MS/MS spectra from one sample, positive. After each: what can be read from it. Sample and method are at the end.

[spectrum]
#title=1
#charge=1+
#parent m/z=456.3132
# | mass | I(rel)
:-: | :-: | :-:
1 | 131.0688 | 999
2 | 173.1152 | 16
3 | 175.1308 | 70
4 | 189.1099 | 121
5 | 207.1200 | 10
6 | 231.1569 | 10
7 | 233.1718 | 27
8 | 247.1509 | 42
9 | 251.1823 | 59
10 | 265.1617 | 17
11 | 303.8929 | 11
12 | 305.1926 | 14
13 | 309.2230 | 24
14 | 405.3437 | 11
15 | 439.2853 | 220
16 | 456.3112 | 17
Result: C21H46NO9+; most likely C21H42O9 as [M+NH4]+. No structure assigned. Estimated probability 0.85. RT = 6.3 min.
Chance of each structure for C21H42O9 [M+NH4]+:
  CC(O)COC(C)COC(C)COC(C)COC(C)COC(C)COC(C)C(=O)O (in silico) (19%)
  CC(O)COC(C)COC(C)COC(C)COC(C)COC(C)COCCC(=O)O (4%)
  something else (77%)
Peak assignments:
  456.3112 precursor
  439.2853 C21H43O9+ (loss of NH3)
  251.1823 C12H27O5+
  247.1509 C12H23O5+
  189.1099 C9H17O4+
  175.1308 C9H19O3+
  131.0688 C6H11O3+

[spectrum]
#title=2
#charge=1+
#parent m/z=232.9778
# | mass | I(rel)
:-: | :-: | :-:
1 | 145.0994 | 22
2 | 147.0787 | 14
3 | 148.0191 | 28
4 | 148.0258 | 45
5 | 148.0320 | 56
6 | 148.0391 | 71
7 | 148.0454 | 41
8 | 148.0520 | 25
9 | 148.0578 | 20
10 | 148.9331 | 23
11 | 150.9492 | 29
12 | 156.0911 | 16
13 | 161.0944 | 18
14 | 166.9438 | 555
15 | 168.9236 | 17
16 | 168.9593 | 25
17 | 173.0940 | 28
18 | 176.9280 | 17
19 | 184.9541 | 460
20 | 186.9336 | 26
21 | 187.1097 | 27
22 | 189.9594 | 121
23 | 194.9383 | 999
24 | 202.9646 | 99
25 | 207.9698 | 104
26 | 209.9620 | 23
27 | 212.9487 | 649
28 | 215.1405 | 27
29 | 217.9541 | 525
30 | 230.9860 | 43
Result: Reads as inorganic or metal-containing ion. Estimated probability 0.80. RT = 6.5 min

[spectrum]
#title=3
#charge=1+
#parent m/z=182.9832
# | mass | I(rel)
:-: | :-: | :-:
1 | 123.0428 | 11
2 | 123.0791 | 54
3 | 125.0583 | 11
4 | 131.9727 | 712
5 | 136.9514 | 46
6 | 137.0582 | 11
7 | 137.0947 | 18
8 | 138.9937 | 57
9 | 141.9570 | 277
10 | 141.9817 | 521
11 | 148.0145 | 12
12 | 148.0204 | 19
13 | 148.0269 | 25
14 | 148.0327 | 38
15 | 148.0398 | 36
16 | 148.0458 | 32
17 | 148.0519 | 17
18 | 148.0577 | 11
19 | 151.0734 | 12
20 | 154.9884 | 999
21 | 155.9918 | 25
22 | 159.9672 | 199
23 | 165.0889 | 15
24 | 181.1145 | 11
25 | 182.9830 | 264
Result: Reads as inorganic or metal-containing ion. Estimated probability 0.80. RT = 6.5 min

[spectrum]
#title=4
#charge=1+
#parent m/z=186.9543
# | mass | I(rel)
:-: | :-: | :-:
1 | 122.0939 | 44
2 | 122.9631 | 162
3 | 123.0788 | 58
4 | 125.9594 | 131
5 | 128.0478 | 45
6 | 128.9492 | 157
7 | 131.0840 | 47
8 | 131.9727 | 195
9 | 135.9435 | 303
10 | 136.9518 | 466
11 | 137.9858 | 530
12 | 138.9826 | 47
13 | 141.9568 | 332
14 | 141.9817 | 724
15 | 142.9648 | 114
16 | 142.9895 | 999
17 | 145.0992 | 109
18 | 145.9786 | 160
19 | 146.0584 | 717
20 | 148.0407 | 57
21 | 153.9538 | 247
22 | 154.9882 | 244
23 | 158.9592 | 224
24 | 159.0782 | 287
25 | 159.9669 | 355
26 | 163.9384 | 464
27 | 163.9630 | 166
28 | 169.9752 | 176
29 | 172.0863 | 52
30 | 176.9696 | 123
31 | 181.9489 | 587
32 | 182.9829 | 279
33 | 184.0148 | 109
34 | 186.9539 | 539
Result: Reads as inorganic or metal-containing ion. Estimated probability 0.80. RT = 6.7 min

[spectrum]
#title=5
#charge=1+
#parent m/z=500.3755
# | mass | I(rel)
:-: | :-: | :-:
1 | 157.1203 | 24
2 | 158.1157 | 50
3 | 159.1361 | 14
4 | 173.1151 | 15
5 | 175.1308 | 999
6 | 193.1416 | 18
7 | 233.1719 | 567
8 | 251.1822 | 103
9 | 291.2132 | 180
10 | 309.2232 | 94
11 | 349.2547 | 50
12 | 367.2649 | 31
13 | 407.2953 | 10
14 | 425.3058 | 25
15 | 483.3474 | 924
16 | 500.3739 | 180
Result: [M+NH4]+ of C24H50O9; a weak lead is PPG (8), CC(O)COC(C)COC(C)COC(C)COC(C)COC(C)COC(C)COC(C)CO or something close to it. Estimated probability 0.57. RT = 6.7 min.
Chance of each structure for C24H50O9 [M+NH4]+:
  PPG (8), CC(O)COC(C)COC(C)COC(C)COC(C)COC(C)COC(C)COC(C)CO (32%)
  OCCCOCCCOCCCOCCCOCCCOCCCOCCCOCCCO (16%)
  something else (52%)
Peak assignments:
  500.3739 precursor
  483.3474 C24H51O9+ (loss of NH3)
  309.2232 C15H33O6+
  251.1822 C12H27O5+
  233.1719 C12H25O4+
  175.1308 C9H19O3+
  158.1157 C8H16NO2+

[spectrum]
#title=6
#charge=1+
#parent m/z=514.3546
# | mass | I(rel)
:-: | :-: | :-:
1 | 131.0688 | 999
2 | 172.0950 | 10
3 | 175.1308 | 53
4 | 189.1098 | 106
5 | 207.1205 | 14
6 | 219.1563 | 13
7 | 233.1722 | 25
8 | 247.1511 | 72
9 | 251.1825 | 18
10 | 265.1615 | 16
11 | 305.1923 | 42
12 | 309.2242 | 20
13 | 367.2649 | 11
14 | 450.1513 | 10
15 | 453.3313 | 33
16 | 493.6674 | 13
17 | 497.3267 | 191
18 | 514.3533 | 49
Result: Best ion formula, uncertain: C24H52NO10+. Estimated probability 0.64. RT = 6.8 min.
Chance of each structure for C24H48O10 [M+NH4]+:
  CC(O)COC(C)COC(C)COC(C)COC(C)COC(C)COC(C)COC(C)C(=O)O (in silico) (12%)
  something else (88%)
Peak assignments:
  514.3533 precursor
  497.3267 C24H49O10+ (loss of NH3)
  247.1511 C12H23O5+
  189.1098 C9H17O4+
  175.1308 C9H19O3+
  131.0688 C6H11O3+

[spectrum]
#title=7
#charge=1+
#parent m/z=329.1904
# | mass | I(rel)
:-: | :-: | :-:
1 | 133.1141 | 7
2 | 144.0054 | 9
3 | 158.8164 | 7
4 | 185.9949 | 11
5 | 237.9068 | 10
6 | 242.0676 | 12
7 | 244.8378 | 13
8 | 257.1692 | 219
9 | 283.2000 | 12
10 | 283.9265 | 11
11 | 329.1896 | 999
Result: Best ion formula, uncertain: C15H30NaO6+. Estimated probability 0.66. RT = 7.0 min.
Chance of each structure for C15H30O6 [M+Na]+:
  CCCCCCCCCOC1OC(CO)C(O)C(O)C1O (30%)
  something else (70%)
Peak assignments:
  329.1896 precursor
  257.1692 C12H26NaO4+ (loss of C3H4O2)

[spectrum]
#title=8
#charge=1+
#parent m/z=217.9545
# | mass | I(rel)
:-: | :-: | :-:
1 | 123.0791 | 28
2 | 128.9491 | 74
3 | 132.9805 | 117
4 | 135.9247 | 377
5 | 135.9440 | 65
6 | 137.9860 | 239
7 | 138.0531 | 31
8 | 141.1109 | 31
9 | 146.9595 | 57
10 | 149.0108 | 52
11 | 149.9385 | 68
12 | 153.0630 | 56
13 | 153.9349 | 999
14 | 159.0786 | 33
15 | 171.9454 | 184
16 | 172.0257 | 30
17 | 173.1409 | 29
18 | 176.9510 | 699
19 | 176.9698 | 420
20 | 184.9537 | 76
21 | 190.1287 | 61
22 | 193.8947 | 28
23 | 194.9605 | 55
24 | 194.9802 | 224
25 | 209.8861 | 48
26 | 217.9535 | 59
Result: Reads as inorganic or metal-containing ion. Estimated probability 0.80. RT = 7.1 min

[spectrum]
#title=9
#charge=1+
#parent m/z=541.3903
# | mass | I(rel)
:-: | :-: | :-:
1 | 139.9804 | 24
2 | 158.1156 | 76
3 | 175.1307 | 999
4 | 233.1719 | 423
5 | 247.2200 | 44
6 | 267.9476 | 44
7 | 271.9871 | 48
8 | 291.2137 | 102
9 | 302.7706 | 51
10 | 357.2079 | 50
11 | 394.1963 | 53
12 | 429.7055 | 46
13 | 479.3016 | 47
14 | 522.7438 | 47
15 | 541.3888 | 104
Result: Tentatively PPG (9), CC(O)COC(C)COC(C)COC(C)COC(C)COC(C)COC(C)COC(C)COC(C)CO (C27H56O10, [M+H]+). Estimated probability 0.59. RT = 7.4 min.
Chance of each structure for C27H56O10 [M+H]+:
  PPG (9), CC(O)COC(C)COC(C)COC(C)COC(C)COC(C)COC(C)COC(C)COC(C)CO (59%)
  something else (41%)
Peak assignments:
  541.3888 precursor
  357.2079 C15H33O9+
  291.2137 C15H31O5+
  233.1719 C12H25O4+
  175.1307 C9H19O3+

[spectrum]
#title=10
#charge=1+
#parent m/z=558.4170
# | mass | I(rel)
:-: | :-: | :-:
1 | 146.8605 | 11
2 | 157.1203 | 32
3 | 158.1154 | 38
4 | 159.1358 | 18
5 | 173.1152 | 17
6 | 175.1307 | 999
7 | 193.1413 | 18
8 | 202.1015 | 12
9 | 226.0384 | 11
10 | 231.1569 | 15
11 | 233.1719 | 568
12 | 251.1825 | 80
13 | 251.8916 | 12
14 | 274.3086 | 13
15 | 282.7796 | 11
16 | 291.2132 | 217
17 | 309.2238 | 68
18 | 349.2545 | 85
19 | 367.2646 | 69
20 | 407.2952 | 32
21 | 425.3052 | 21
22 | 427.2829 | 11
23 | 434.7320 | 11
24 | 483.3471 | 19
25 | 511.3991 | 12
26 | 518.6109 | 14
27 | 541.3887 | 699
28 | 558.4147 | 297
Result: Best ion formula, uncertain: C27H60NO10+. Estimated probability 0.55. RT = 7.4 min.
Peak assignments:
  558.4147 precursor
  541.3887 C27H57O10+ (loss of NH3)
  367.2646 C18H39O7+
  309.2238 C15H33O6+
  291.2132 C15H31O5+
  251.1825 C12H27O5+
  233.1719 C12H25O4+
  175.1307 C9H19O3+

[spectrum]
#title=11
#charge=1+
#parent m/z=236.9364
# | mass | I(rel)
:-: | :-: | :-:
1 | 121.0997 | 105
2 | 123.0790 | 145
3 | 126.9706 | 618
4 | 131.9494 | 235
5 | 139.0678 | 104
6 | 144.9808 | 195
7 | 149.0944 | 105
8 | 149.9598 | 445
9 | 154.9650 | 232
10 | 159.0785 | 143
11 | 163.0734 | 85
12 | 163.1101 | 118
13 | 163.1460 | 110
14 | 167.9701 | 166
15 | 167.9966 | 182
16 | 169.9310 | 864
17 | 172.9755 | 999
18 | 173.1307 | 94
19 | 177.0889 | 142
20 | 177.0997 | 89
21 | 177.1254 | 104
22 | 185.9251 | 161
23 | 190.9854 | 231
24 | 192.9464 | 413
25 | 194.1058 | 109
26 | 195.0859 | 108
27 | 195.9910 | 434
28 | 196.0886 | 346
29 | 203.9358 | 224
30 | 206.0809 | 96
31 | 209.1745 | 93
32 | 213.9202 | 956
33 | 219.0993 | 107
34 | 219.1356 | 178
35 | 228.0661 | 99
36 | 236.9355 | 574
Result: Reads as inorganic or metal-containing ion. Estimated probability 0.80. RT = 7.5 min

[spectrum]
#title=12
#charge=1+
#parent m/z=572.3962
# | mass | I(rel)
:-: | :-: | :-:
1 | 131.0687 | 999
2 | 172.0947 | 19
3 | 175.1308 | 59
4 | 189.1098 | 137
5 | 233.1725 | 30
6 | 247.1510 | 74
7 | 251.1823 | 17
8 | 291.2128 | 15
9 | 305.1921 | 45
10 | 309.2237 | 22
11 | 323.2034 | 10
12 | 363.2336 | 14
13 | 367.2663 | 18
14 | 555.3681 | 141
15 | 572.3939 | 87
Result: C27H58NO11+; most likely C27H54O11 as [M+NH4]+. No structure assigned. Estimated probability 0.78. RT = 7.5 min.
Chance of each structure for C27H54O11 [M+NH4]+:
  CC(O)COC(C)COC(C)COC(C)COC(C)COC(C)COC(C)COC(C)COC(C)C(=O)O (in silico) (11%)
  CC(O)COC(C)COC(C)COC(C)COC(C)COC(C)COC(C)COC(C)COCCC(=O)O (5%)
  CC(O)COC(C)COC(C)COC(C)C(=O)OC(C)COC(C)COC(C)COC(C)COC(C)CO (3%)
  something else (81%)
Peak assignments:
  572.3939 precursor
  555.3681 C27H55O11+ (loss of NH3)
  305.1921 C15H29O6+
  247.1510 C12H23O5+
  189.1098 C9H17O4+
  175.1308 C9H19O3+
  131.0687 C6H11O3+

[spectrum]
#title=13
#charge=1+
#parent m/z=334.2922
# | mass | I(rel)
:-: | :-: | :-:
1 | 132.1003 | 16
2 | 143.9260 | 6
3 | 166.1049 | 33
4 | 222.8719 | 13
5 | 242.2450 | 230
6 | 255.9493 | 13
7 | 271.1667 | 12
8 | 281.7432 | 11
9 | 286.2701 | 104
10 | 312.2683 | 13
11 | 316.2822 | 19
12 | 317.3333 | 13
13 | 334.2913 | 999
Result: C18H40NO4+; most likely C18H39NO4 as [M+H]+. No structure assigned. Estimated probability 0.88. RT = 7.7 min.
Chance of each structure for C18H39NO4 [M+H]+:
  CCCCCCCCCCCC[N+]([O-])(CCO)CCOCCO (in silico) (12%)
  3-[2,3-dihydroxypropyl(dodecyl)amino]propane-1,2-diol, CCCCCCCCCCCCN(CC(O)CO)CC(O)CO (11%)
  something else (77%)
Peak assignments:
  334.2913 precursor
  286.2701 C17H36NO2+ (loss of CH4O2)
  242.2450 C15H32NO+ (loss of C3H8O3)
  166.1049 C6H16NO4+
  132.1003 C6H14NO2+

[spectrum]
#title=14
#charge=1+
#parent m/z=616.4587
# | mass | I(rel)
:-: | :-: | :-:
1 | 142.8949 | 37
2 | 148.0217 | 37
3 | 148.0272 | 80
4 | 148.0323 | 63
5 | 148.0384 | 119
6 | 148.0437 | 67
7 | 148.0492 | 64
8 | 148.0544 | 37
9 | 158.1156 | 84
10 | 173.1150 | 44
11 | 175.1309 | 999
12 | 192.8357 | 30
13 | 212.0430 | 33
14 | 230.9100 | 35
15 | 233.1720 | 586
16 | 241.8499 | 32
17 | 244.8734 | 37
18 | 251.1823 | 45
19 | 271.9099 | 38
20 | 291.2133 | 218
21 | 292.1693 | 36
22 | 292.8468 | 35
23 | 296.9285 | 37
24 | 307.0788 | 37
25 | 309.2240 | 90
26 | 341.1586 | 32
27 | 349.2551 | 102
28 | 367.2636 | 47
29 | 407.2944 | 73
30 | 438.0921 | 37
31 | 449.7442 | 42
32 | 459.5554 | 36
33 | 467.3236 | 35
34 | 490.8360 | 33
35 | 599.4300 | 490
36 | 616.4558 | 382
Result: [M+NH4]+ of C30H62O11; a weak lead is PPG (10), CC(O)COC(C)COC(C)COC(C)COC(C)COC(C)COC(C)COC(C)COC(C)COC(C)CO or something close to it. Estimated probability 0.69. RT = 7.9 min.
Chance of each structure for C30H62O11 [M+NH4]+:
  PPG (10), CC(O)COC(C)COC(C)COC(C)COC(C)COC(C)COC(C)COC(C)COC(C)COC(C)CO (27%)
  something else (73%)
Peak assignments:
  616.4558 precursor
  599.4300 C30H63O11+ (loss of NH3)
  309.2240 C15H33O6+
  291.2133 C15H31O5+
  251.1823 C12H27O5+
  233.1720 C12H25O4+
  175.1309 C9H19O3+
  173.1150 C9H17O3+
  158.1156 C8H16NO2+

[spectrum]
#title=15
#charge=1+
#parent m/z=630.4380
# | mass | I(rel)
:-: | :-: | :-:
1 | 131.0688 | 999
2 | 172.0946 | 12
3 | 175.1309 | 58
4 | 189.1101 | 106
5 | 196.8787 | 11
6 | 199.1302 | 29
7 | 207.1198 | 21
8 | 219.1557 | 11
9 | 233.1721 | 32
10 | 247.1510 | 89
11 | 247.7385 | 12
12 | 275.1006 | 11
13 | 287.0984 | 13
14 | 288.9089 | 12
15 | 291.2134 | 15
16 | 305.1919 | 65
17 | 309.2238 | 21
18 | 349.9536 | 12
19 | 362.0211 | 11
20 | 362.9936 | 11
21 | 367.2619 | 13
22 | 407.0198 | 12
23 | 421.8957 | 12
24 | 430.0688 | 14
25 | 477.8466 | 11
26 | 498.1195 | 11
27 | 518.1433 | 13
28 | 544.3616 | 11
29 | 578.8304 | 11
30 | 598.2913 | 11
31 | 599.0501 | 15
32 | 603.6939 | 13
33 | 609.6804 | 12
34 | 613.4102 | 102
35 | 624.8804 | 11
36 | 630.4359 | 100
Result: Best ion formula, uncertain: C30H64NO12+. Estimated probability 0.54. RT = 8.0 min.
Chance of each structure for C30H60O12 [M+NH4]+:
  CC(O)COC(C)COC(C)COC(C)COC(C)COC(C)COC(C)COC(C)COC(C)COCCC(=O)O (6%)
  CC(O)COC(C)COC(C)COC(C)COC(C)COC(C)COC(C)COC(C)COC(C)COC(C)C(=O)O (in silico) (5%)
  something else (89%)
Peak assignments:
  630.4359 precursor
  613.4102 C30H61O12+ (loss of NH3)
  305.1919 C15H29O6+
  247.1510 C12H23O5+
  189.1101 C9H17O4+
  175.1309 C9H19O3+
  131.0688 C6H11O3+

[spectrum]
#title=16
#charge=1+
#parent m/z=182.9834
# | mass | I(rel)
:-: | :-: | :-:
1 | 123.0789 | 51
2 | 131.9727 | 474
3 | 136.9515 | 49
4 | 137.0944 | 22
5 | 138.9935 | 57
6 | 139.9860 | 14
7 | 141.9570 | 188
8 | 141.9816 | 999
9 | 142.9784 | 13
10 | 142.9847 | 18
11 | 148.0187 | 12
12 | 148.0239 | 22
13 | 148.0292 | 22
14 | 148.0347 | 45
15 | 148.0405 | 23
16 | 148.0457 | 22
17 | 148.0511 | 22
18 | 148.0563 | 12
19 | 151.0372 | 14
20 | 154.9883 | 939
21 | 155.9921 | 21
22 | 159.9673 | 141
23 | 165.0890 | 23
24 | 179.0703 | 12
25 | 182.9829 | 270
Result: Mass differences fit CO to 154.9883. RT = 8.1 min

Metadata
Acquired on: Orbitrap Fusion
Preparation in this study: Solid-phase extraction (PPL) of marine DOM; LC-MS/MS in positive mode on an Orbitrap Fusion.
Run type: pooled QC
Method: positive mode MS2, Orbitrap Fusion
Study: DOM Interlab-LCMS 2021 - lab20
Tags: DOM, Inter-Lab study
